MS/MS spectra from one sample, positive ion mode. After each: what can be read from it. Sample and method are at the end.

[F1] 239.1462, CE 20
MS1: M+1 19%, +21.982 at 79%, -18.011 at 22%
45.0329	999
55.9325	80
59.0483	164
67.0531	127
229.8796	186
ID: C10H23O6+; most likely C10H22O6 as [M+H]+. No structure assigned. A better scan would help confirm this. It comes off at 24.5 min.
Candidates for C10H22O6 [M+H]+, with the chance of each: pentaethylene glycol, OCCOCCOCCOCCOCCO 27%; none of these 73%
Assigned peaks: 45.0329 C2H5O+; 59.0483 C3H7O+; 67.0531 C5H7+

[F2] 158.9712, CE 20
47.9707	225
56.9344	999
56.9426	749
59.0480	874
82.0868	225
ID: Likely inorganic or metal-containing ion. It comes off at 24.5 min.

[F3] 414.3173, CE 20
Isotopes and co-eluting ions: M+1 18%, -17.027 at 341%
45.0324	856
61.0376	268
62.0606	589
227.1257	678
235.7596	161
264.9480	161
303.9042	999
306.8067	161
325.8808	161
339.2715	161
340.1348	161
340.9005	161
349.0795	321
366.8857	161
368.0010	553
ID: By mass alone: 62.0606 C2H8NO+, 45.0324 C2H5O+. No formula scored well. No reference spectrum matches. It comes off at 24.6 min.

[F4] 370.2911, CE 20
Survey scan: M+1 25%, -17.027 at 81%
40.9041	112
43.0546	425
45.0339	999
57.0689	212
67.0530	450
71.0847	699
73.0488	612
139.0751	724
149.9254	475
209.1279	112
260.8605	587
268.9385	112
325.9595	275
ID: Tentative formulas, best first: C21H40NO4+, score 0.60. Assuming C21H40NO4+: fragment formulas: 139.0751 C8H11O2+, 71.0847 C5H11+, 67.0530 C5H7+, 57.0689 C4H9+, 45.0339 C2H5O+, 43.0546 C3H7+. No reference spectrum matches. It comes off at 24.5 min.

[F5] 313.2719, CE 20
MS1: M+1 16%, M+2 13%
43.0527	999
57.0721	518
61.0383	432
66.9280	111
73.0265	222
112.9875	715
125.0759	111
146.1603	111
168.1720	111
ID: By mass alone: 73.0265 C3H5O2+, 43.0527 C3H7+. No formula scored well. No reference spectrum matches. It comes off at 24.5 min.

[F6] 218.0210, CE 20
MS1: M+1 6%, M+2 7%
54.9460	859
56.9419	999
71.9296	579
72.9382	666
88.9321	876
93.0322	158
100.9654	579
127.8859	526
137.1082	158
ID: Likely inorganic or metal-containing ion. It comes off at 24.6 min.

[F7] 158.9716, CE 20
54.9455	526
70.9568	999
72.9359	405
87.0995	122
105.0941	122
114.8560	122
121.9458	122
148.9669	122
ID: Likely inorganic or metal-containing ion. It comes off at 24.6 min.

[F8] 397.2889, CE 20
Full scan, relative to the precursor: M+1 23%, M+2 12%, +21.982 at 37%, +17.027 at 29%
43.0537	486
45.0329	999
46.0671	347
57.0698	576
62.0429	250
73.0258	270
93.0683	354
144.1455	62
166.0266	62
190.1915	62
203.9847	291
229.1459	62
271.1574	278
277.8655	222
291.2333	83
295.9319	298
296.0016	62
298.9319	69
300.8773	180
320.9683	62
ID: By mass alone: 57.0698 C4H9+, 45.0329 C2H5O+, 43.0537 C3H7+. No formula scored well. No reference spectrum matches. It comes off at 24.5 min.

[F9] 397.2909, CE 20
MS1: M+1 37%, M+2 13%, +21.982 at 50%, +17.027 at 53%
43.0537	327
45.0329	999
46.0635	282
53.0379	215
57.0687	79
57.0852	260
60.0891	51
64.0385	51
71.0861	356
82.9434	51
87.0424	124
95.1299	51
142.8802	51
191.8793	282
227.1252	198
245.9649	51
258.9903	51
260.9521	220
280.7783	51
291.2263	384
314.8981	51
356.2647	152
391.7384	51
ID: By mass alone: 87.0424 C4H7O2+, 71.0861 C5H11+, 57.0687 C4H9+, 46.0635 C2H8N+, 45.0329 C2H5O+, 43.0537 C3H7+. No formula scored well. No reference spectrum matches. It comes off at 24.5 min.

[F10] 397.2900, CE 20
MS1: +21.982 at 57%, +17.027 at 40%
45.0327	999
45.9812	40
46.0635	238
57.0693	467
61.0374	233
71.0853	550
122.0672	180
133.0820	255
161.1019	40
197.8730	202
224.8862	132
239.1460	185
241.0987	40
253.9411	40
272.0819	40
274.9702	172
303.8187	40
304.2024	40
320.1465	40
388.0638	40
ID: By mass alone: 71.0853 C5H11+, 57.0693 C4H9+, 46.0635 C2H8N+, 45.0327 C2H5O+. No formula scored well. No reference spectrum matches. It comes off at 24.5 min.

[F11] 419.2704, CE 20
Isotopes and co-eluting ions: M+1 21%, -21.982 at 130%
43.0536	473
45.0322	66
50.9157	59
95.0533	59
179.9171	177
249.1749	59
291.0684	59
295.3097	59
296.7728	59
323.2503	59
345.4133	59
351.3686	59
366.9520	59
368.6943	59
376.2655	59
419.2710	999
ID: Precursor loses HNCO to 376.2655. By mass alone: 45.0322 C2H5O+, 43.0536 C3H7+. No formula scored well. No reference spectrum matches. It comes off at 24.6 min.

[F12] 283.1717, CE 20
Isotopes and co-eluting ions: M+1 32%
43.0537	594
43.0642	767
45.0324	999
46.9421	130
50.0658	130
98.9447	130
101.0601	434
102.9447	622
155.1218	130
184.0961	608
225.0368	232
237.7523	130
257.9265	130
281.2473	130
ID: The ion is C12H27O7+. A better scan would help confirm this. Much of the strong signal is not assigned to this ion. It comes off at 24.5 min.

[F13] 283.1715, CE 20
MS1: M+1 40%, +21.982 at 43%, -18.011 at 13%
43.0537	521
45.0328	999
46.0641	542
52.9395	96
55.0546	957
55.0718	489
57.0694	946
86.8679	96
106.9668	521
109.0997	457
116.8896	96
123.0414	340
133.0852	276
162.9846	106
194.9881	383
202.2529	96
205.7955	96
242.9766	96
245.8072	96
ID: By mass alone: 57.0694 C4H9+, 55.0546 C4H7+, 46.0641 C2H8N+, 45.0328 C2H5O+, 43.0537 C3H7+. No formula scored well. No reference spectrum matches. It comes off at 24.5 min.

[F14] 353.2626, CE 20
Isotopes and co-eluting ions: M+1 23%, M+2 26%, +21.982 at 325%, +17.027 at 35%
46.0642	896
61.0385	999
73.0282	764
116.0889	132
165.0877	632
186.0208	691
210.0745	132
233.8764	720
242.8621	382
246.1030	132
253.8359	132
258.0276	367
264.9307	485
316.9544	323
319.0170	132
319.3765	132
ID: By mass alone: 73.0282 C3H5O2+, 46.0642 C2H8N+. No formula scored well. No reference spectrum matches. It comes off at 24.5 min.

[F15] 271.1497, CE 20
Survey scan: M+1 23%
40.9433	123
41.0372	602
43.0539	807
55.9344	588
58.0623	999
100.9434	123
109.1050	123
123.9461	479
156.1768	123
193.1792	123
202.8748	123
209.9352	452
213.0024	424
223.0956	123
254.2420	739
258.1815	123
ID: By mass alone: 43.0539 C3H7+, 41.0372 C3H5+. No formula scored well. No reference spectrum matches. It comes off at 24.6 min.

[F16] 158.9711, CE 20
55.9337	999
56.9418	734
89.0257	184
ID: Likely inorganic or metal-containing ion. The spectrum may be mixed. It comes off at 24.5 min.

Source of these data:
Sample origin: Homo sapiens
MS platform: Bruker TIMS tof MS
Preparation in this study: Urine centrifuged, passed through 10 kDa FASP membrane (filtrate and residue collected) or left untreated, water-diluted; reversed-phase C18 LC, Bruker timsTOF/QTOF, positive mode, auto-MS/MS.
Sample: extract: FASP filtrate; material: urine; factor: Metabolite peak Area; sample source: Urine
Title: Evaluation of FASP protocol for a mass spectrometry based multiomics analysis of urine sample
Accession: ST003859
